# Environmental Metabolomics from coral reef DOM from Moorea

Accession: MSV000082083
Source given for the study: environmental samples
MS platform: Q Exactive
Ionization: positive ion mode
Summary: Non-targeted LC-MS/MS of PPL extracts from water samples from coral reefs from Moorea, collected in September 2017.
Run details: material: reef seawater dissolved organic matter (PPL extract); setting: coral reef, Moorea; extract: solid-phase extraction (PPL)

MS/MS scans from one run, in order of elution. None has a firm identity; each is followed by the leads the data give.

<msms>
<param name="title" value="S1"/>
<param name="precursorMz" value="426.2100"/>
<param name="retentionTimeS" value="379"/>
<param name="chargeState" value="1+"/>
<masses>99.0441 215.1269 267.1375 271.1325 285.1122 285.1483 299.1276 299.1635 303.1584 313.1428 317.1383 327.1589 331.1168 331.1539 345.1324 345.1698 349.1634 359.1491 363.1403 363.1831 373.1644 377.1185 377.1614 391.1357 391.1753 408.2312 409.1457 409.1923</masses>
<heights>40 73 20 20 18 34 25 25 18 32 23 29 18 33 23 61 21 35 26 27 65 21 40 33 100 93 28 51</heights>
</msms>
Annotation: Small ions: 99.0441 C5H7O2+.

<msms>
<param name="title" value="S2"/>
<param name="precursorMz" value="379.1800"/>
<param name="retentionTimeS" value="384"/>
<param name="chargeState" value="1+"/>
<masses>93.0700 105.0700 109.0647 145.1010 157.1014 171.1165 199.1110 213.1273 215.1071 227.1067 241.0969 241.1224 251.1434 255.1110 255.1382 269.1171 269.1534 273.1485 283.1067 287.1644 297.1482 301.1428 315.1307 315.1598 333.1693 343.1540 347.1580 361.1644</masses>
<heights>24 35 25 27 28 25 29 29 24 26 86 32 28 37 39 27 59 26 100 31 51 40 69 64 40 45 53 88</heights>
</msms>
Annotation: Small ions: 157.1014 C12H13+, 145.1010 C11H13+, 105.0700 C8H9+.

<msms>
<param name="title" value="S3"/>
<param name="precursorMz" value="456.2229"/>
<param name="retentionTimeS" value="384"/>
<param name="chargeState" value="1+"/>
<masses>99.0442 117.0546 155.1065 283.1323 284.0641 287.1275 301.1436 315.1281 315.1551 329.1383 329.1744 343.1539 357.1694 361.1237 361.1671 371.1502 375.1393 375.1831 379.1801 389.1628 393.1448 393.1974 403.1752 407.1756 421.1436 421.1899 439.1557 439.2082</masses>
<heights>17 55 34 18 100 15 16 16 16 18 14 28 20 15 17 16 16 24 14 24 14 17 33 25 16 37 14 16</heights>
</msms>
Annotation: Composition C22H34NO9+; not identified further. This scan alone may not settle the call.

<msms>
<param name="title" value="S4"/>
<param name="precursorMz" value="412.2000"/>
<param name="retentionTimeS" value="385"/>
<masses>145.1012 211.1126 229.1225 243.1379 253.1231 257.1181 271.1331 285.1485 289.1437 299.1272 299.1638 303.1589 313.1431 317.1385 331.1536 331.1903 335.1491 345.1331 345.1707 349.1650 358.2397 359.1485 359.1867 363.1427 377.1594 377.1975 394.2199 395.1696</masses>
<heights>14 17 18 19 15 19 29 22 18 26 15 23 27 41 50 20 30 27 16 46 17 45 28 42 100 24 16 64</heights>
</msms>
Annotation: Small ions: 145.1012 C11H13+.

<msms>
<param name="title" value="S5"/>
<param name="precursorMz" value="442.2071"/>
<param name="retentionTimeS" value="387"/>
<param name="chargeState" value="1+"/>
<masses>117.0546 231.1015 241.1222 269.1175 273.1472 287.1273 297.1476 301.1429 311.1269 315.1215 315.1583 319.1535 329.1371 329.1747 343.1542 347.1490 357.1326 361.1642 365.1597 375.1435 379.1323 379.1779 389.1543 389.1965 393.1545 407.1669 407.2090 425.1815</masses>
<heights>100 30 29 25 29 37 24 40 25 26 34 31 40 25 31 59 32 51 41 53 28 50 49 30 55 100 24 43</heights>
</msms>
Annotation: Losses from the precursor: NH3 to 425.1815. Main product ions: 393.1545 C20H25O8+, 375.1435 C20H23O7+, 347.1490 C19H23O6+, 117.0546 C5H9O3+. Likely formula C21H28O9 ([M+NH4]+, ion C21H32NO9+). (p = 0.95)

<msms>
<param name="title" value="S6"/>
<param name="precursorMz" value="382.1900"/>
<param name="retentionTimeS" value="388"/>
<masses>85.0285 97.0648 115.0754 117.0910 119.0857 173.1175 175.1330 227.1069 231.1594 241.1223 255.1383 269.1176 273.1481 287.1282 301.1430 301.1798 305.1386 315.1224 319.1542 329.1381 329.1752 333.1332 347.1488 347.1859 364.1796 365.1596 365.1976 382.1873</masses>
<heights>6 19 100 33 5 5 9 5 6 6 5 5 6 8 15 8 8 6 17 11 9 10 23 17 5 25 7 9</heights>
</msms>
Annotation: Reads as metal adduct ion. (p = 0.59)

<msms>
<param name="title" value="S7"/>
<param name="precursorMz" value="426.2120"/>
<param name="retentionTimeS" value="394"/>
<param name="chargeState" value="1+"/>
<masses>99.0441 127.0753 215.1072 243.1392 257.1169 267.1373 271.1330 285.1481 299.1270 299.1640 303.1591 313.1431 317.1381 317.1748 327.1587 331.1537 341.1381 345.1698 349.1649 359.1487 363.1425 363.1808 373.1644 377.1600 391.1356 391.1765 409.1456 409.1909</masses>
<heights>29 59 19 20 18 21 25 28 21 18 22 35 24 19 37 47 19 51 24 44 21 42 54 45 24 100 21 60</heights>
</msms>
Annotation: Likely formula C21H28O8 ([M+NH4]+, ion C21H32NO8+). (p = 0.95)

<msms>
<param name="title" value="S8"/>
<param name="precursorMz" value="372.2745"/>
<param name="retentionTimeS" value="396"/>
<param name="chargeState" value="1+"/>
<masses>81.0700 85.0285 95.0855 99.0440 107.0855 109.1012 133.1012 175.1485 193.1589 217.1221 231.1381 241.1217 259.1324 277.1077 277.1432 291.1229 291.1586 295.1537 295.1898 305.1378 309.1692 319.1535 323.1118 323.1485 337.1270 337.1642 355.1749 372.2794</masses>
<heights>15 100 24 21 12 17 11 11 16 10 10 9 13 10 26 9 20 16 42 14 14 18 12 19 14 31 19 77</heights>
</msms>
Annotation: Small ions: 99.0440 C5H7O2+, 95.0855 C7H11+, 85.0285 C4H5O2+.

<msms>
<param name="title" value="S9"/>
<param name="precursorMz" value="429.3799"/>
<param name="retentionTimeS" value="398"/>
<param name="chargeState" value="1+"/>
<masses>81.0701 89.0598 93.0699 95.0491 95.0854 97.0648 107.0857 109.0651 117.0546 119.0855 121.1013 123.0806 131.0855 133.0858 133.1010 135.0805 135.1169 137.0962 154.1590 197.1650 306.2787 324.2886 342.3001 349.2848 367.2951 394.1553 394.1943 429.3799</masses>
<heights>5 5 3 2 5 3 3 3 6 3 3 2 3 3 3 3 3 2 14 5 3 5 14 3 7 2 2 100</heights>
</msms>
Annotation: Small ions: 154.1590 C10H20N+, 117.0546 C5H9O3+, 89.0598 C4H9O2+.

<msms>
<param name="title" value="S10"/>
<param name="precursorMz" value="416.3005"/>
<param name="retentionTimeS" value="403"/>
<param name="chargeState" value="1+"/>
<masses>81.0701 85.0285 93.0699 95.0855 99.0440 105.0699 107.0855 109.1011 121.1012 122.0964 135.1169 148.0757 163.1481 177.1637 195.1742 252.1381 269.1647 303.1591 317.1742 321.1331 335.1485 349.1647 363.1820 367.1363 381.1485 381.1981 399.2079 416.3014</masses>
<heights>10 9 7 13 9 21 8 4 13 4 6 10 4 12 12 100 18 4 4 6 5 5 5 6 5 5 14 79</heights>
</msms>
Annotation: Tentative composition C22H42NO6+. This scan alone may not settle the call.

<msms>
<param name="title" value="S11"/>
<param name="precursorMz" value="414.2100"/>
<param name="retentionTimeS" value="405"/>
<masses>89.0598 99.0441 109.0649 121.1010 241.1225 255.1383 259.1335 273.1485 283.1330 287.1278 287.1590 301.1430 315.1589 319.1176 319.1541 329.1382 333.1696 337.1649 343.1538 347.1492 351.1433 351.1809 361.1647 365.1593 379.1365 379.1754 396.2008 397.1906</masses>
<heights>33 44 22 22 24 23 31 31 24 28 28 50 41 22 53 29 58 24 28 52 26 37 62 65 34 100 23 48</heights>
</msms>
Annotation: Tentative composition C18H33NNaO8+. Another ion of the same compound would help confirm this.

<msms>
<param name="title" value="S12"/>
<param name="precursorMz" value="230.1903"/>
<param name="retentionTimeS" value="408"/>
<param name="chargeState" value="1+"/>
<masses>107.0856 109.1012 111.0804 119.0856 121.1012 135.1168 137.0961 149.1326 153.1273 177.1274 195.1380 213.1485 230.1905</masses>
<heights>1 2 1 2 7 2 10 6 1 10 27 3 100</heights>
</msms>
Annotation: Small ions: 149.1326 C11H17+, 121.1012 C9H13+, 119.0856 C9H11+.

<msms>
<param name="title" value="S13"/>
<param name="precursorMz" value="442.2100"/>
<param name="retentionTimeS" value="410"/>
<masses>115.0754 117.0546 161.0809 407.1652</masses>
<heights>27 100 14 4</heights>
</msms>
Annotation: Small ions: 161.0809 C7H13O4+, 117.0546 C5H9O3+, 115.0754 C6H11O2+.

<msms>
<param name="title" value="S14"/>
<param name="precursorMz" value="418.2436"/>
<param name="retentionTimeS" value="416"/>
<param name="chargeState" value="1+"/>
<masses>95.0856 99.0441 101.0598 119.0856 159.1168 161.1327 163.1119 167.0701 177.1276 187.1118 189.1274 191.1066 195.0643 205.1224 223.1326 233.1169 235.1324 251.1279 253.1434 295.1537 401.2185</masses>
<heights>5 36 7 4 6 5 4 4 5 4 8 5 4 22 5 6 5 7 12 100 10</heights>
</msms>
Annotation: Composition C20H36NO8+; not identified further. Much of the strong signal is not assigned to this ion.

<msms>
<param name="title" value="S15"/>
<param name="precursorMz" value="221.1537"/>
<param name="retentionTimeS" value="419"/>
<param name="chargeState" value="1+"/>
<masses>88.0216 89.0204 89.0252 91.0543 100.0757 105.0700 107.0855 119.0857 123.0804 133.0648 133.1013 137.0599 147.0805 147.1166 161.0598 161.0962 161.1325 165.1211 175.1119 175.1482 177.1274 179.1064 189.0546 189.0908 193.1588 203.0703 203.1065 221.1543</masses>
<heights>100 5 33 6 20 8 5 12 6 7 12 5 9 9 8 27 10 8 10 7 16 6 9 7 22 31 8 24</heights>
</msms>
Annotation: Losses from the precursor: CO to 193.1588, C2H6O to 175.1119. Fragment formulas: 193.1588 C13H21O+, 177.1274 C12H17O+, 161.0962 C11H13O+. Composition C14H21O2+; not identified further. Much of the strong signal is not assigned to this ion.
